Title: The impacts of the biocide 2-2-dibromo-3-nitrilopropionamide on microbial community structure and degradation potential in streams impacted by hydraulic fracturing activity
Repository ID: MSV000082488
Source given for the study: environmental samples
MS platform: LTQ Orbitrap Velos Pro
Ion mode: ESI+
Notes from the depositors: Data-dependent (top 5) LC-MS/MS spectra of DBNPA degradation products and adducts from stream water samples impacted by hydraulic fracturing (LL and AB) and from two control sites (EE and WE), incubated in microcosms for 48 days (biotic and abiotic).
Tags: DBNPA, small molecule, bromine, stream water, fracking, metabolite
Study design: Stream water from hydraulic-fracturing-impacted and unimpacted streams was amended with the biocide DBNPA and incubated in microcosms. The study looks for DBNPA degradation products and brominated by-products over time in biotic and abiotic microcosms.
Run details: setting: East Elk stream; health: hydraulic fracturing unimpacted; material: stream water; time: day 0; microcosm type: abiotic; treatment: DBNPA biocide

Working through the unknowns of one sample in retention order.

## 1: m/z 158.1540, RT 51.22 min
158.1540:1.000 C9H20NO+ precursor
88.0756:0.975 C4H10NO+ (C5H10 lost)
88.1120:0.157 C5H14N+ (C4H6O lost)
140.1070:0.071
114.0913:0.023
71.0491:0.021
-> Best ion formula, uncertain: C9H20NO+. This spectrum alone may not be enough to confirm it. (p = 0.66)

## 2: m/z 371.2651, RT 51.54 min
354.2386:1.000 C18H32N3O4+ (NH3 lost)
337.2121:0.373
244.2020:0.135 C12H26N3O2+ (C6H9NO2 lost)
336.2282:0.099 C18H30N3O3+ (H2O + NH3 lost)
339.2181:0.077
353.2549:0.061 C18H33N4O3+ (H2O lost)
338.2155:0.055
227.1754:0.045 C12H23N2O2+ (C6H12N2O2 lost)
-> Tentatively N'-[6-[(6-amino-6-oxohexanoyl)amino]hexyl]hexanediamide, NC(=O)CCCCC(=O)NCCCCCCNC(=O)CCCCC(N)=O or a related isomer (C18H34N4O4, [M+H]+). (p = 0.50).
Possible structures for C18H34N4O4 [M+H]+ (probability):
N'-[6-[(6-amino-6-oxohexanoyl)amino]hexyl]hexanediamide, NC(=O)CCCCC(=O)NCCCCCCNC(=O)CCCCC(N)=O, p=23%
not listed, p=77%

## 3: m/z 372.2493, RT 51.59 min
354.2387:1.000 C18H32N3O4+ (H2O lost)
355.2238:0.407 C18H31N2O5+ (NH3 lost)
337.2122:0.350 C18H29N2O4+ (H2O + NH3 lost)
244.2020:0.072 C12H26N3O2+ (C6H8O3 lost)
338.2155:0.070
336.2280:0.060 C18H30N3O3+ (2 H2O lost)
227.1754:0.038
245.1859:0.030
353.2550:0.027
241.1547:0.022
339.2181:0.021
-> Likely formula C18H33N3O5 ([M+H]+, ion C18H34N3O5+). (p = 0.78)

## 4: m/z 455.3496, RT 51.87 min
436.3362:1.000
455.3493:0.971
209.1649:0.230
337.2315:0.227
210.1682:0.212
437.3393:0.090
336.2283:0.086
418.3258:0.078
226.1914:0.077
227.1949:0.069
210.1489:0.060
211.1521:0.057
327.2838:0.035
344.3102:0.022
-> Best ion formula, uncertain: C24H45N4O4+. What was isolated is the M+2 isotope of that ion.

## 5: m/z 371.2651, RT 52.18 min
354.2386:1.000 C18H32N3O4+ (NH3 lost)
337.2121:0.349
244.2020:0.130 C12H26N3O2+ (C6H9NO2 lost)
336.2282:0.091 C18H30N3O3+ (H2O + NH3 lost)
338.2157:0.071
339.2181:0.064
353.2550:0.061 C18H33N4O3+ (H2O lost)
227.1755:0.039
-> Tentatively N'-[6-[(6-amino-6-oxohexanoyl)amino]hexyl]hexanediamide, NC(=O)CCCCC(=O)NCCCCCCNC(=O)CCCCC(N)=O or a related isomer (C18H34N4O4, [M+H]+). (p = 0.50).
Possible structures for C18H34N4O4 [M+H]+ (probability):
N'-[6-[(6-amino-6-oxohexanoyl)amino]hexyl]hexanediamide, NC(=O)CCCCC(=O)NCCCCCCNC(=O)CCCCC(N)=O, p=23%
not listed, p=77%

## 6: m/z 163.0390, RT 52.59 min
133.0284:1.000 C8H5O2+ (CH2O lost)
135.0441:0.190 C8H7O2+ (CO lost)
163.0389:0.157 C9H7O3+ precursor
129.9586:0.035
145.0648:0.034
121.0649:0.020
-> Likely formula C9H6O3 ([M+H]+, ion C9H7O3+). (p = 0.75).
Possible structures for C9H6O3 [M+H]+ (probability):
4-Methylphthalic anhydride, Cc1ccc2c(c1)C(=O)OC2=O, p=7%
1a,7b-dihydrooxireno[2,3-c]isochromen-3-one, O=C1OC2OC2c2ccccc21, p=5%
not listed, p=88%

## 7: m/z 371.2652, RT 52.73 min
354.2386:1.000 C18H32N3O4+ (NH3 lost)
337.2121:0.344
244.2020:0.126 C12H26N3O2+ (C6H9NO2 lost)
336.2281:0.089 C18H30N3O3+ (H2O + NH3 lost)
338.2156:0.064
353.2550:0.059 C18H33N4O3+ (H2O lost)
339.2182:0.058
227.1754:0.041 C12H23N2O2+ (C6H12N2O2 lost)
-> Tentatively N'-[6-[(6-amino-6-oxohexanoyl)amino]hexyl]hexanediamide, NC(=O)CCCCC(=O)NCCCCCCNC(=O)CCCCC(N)=O or a related isomer (C18H34N4O4, [M+H]+). (p = 0.50).
Possible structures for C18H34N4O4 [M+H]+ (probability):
N'-[6-[(6-amino-6-oxohexanoyl)amino]hexyl]hexanediamide, NC(=O)CCCCC(=O)NCCCCCCNC(=O)CCCCC(N)=O, p=23%
not listed, p=77%

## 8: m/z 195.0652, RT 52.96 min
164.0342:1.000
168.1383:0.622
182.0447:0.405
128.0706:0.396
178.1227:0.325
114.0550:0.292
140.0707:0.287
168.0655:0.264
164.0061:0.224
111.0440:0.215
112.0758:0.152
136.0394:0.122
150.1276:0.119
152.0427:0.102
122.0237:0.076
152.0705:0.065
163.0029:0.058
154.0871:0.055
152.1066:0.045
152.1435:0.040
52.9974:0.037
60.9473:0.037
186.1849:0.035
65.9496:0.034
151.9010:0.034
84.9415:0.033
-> Small ions: 114.0550 C5H8NO2+.

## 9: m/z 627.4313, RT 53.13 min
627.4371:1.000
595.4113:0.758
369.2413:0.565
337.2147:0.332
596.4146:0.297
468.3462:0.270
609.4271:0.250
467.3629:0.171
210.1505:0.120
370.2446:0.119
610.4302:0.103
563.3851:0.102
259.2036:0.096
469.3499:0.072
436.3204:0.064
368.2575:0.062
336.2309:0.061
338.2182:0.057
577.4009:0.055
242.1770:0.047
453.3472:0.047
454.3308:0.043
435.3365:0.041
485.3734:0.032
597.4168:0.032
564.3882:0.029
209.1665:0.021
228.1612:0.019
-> Likely formula C32H58N4O8 ([M+H]+, ion C32H59N4O8+).

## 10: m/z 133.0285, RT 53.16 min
105.0335:1.000 C7H5O+ (CO lost)
105.0699:0.153
115.0501:0.068
105.0023:0.056
61.9881:0.045
117.1445:0.045
91.9923:0.044
52.0503:0.043
80.0536:0.043
74.8897:0.043
88.1143:0.040
-> Best ion formula, uncertain: C8H5O2+. (p = 0.65)

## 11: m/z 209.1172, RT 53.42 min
135.0804:1.000 C9H11O+ (C3H6O2 lost)
139.0866:0.151
100.1120:0.148
127.0867:0.091
209.1174:0.030 C12H17O3+ precursor
-> Likely formula C12H16O3 ([M+H]+, ion C12H17O3+). (p = 0.86)

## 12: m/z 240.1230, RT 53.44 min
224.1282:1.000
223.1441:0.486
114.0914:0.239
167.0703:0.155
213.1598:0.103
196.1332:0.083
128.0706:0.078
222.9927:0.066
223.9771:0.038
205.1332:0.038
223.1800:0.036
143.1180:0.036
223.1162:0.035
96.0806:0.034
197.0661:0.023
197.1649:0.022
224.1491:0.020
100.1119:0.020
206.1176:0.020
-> Best ion formula, uncertain: C12H18NO4+.

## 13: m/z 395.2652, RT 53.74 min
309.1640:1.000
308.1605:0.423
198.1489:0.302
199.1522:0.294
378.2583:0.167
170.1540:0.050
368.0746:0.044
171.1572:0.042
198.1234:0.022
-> Best ion formula, uncertain: C20H35N4O4+. This scan alone may not settle the call. Much of the strong signal is not assigned to this ion.

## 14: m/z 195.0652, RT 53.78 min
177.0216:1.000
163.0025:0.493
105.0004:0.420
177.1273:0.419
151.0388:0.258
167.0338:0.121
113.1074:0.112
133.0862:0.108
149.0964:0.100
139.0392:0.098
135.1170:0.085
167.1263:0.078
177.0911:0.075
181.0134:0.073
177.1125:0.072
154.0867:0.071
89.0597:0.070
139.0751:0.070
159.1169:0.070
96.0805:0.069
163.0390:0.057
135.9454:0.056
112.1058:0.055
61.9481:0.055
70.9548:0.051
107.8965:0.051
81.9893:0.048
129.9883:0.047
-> Best ion formula, uncertain: C10H11O4+. Much of the strong signal is not assigned to this ion.

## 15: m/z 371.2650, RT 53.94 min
354.2386:1.000 C18H32N3O4+ (NH3 lost)
337.2121:0.354
244.2020:0.125 C12H26N3O2+ (C6H9NO2 lost)
336.2282:0.092 C18H30N3O3+ (H2O + NH3 lost)
353.2549:0.064 C18H33N4O3+ (H2O lost)
338.2155:0.056
339.2181:0.049
227.1754:0.041 C12H23N2O2+ (C6H12N2O2 lost)
-> Tentatively N'-[6-[(6-amino-6-oxohexanoyl)amino]hexyl]hexanediamide, NC(=O)CCCCC(=O)NCCCCCCNC(=O)CCCCC(N)=O or a related isomer (C18H34N4O4, [M+H]+). (p = 0.50).
Possible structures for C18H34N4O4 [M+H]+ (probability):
N'-[6-[(6-amino-6-oxohexanoyl)amino]hexyl]hexanediamide, NC(=O)CCCCC(=O)NCCCCCCNC(=O)CCCCC(N)=O, p=23%
not listed, p=77%

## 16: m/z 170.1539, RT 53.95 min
170.1540:1.000 C10H20NO+ precursor
71.0855:0.323 C5H11+ (C5H9NO lost)
100.0756:0.115 C5H10NO+ (C5H10 lost)
142.1227:0.084 C8H16NO+ (C2H4 lost)
100.0392:0.065
152.1069:0.059
152.0708:0.020
151.9197:0.011
150.8595:0.010
155.8083:0.010
159.9266:0.010
131.9194:0.010
80.1142:0.009
165.0728:0.009
69.8991:0.009
-> Best ion formula, uncertain: C10H20NO+. Possibly formed in the source. (p = 0.75)

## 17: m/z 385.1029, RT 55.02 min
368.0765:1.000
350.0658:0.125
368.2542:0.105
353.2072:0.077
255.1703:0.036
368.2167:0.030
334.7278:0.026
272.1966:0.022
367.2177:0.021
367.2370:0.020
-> Losses from the precursor: NH3 to 368.0765, H2O + NH3 to 350.0658. Candidate ion formulas, none certain: C19H17N2O7+ (33% of fragment height). If C19H17N2O7+: peaks explained: 368.0765 C19H14NO7+, 350.0658 C19H12NO6+.

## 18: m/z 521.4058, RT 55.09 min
503.3982:1.000 C29H51N4O3+ (H2O lost)
521.4088:0.562 C29H53N4O4+ precursor
453.3462:0.330
435.3355:0.160
209.1661:0.140 C12H21N2O+
336.2299:0.131
295.2396:0.126 C17H31N2O2+
294.2557:0.112
504.4018:0.081
277.2290:0.079 C17H29N2O+
394.3450:0.072
168.1756:0.060 C11H22N+
404.2930:0.059
411.3716:0.034
278.2130:0.033
210.1500:0.030
313.2502:0.020
-> Likely formula C29H52N4O4 ([M+H]+, ion C29H53N4O4+). (p = 0.82)

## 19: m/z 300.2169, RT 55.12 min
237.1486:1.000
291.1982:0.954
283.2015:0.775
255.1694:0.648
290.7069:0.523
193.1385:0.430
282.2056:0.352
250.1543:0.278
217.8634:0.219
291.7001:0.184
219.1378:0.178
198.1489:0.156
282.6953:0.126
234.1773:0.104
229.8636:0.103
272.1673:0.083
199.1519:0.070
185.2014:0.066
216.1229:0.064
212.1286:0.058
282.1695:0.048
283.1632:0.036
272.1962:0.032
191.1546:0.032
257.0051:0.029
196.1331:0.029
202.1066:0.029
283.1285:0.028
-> Best ion formula, uncertain: C16H30NO4+. Much of the strong signal is not assigned to this ion.
